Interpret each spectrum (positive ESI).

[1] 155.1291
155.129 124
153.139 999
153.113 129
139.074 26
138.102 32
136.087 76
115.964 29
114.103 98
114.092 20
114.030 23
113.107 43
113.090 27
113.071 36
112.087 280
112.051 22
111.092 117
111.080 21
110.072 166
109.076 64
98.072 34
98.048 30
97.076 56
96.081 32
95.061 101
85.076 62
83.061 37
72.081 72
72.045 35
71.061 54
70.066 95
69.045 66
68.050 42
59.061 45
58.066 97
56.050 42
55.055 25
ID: The ion is C7H15N4+. tR 332 s.

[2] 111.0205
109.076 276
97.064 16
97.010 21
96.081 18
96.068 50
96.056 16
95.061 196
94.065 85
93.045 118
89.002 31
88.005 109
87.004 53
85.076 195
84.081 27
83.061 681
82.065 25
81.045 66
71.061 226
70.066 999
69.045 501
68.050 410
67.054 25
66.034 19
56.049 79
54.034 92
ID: Not annotated. tR 327 s.

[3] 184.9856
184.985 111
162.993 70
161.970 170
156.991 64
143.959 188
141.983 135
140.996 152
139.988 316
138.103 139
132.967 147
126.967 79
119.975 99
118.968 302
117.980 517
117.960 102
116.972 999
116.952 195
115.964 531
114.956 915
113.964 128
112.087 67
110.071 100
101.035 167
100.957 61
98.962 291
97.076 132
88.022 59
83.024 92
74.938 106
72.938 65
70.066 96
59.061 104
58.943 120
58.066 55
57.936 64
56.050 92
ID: Likely inorganic or metal-containing ion. Estimated probability 0.80. tR 328 s.

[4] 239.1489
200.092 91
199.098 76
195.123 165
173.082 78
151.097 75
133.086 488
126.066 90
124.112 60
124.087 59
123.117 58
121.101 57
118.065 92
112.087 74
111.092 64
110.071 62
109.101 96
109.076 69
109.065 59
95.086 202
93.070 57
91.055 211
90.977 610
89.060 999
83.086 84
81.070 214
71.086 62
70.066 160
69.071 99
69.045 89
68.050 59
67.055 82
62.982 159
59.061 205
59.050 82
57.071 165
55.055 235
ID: Fragments with one fitting formula: 133.086 C6H13O3+, 126.066 C5H8N3O+, 124.112 C8H14N+, 124.087 C6H10N3+, 118.065 C8H8N+, 112.087 C5H10N3+, 111.092 C6H11N2+, 110.071 C5H8N3+, 109.076 C6H9N2+, 89.060 C4H9O2+, 83.086 C6H11+, 81.070 C6H9+. Possible markers: 133.086 (polyethylene glycol unit), 89.060 (polyethylene glycol unit). tR 333 s.

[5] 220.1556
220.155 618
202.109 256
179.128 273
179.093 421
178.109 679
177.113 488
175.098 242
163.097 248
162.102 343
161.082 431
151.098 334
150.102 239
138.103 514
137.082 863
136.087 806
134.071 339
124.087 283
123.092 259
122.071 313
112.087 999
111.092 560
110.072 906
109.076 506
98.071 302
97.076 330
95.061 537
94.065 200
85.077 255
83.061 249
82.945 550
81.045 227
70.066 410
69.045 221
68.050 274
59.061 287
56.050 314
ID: Tentative composition C11H18N5+. Estimated probability 0.52. tR 328 s.
Peaks: 56.050 = C3H6N+ | 59.061 = C2H7N2+ | 68.050 = C4H6N+ | 69.045 = C3H5N2+ | 70.066 = C4H8N+ | 81.045 = C4H5N2+ | 83.061 = C4H7N2+ | 85.077 = C4H9N2+ | 94.065 = C6H8N+ | 95.061 = C5H7N2+ | 97.076 = C5H9N2+ | 98.071 = C4H8N3+ | 109.076 = C6H9N2+ | 110.072 = C5H8N3+ | 111.092 = C6H11N2+ | 112.087 = C5H10N3+ | 122.071 = C6H8N3+ | 123.092 = C7H11N2+ | 124.087 = C6H10N3+ | 134.071 = C7H8N3+ | 136.087 = C7H10N3+ | 137.082 = C6H9N4+ | 138.103 = C7H12N3+ | 150.102 = C8H12N3+ | 151.098 = C7H11N4+ | 161.082 = C8H9N4+ | 162.102 = C9H12N3+ | 163.097 = C8H11N4+ | 175.098 = C9H11N4+ | 178.109 = C8H12N5+ | 179.128 = C9H15N4+ | 220.155 = C11H18N5+ (precursor)

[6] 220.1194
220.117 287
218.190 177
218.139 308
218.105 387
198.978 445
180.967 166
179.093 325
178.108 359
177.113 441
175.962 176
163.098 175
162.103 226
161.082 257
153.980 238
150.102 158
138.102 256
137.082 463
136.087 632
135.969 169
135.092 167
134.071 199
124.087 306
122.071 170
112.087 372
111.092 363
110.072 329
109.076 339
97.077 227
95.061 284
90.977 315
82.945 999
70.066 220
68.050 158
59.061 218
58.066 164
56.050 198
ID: Tentative composition C10H14N5O+. A better scan would help confirm this. Estimated probability 0.84. tR 333 s.
Peaks: 56.050 = C3H6N+ | 58.066 = C3H8N+ | 59.061 = C2H7N2+ | 68.050 = C4H6N+ | 70.066 = C4H8N+ | 95.061 = C5H7N2+ | 97.077 = C5H9N2+ | 109.076 = C6H9N2+ | 110.072 = C5H8N3+ | 111.092 = C6H11N2+ | 112.087 = C5H10N3+ | 122.071 = C6H8N3+ | 124.087 = C6H10N3+ | 134.071 = C7H8N3+ | 135.092 = C8H11N2+ | 136.087 = C7H10N3+ | 137.082 = C6H9N4+ | 138.102 = C7H12N3+ | 150.102 = C8H12N3+ | 161.082 = C8H9N4+ | 162.103 = C9H12N3+ | 163.098 = C8H11N4+ | 178.108 = C8H12N5+ | 179.093 = C8H11N4O+ | 220.117 = C10H14N5O+ (precursor)

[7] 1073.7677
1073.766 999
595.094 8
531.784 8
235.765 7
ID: Likely siloxane background ion. A better scan would help confirm this. Estimated probability 0.93. tR 329 s.

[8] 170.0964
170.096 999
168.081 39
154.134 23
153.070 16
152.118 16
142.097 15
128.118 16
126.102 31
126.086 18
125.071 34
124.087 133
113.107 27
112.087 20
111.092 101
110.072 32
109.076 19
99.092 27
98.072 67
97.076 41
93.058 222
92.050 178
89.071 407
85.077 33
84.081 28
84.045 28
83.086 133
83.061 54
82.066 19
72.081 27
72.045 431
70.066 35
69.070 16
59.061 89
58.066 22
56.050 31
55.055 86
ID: The ion is C12H12N+. tR 327 s.

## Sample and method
Species: Mus musculus
Instrument: Q Exactive
Study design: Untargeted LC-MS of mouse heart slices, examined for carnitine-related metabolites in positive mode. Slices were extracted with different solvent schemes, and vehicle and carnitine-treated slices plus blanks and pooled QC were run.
This injection: run type: standard; method: C8 column, positive mode, Q Exactive
Dataset: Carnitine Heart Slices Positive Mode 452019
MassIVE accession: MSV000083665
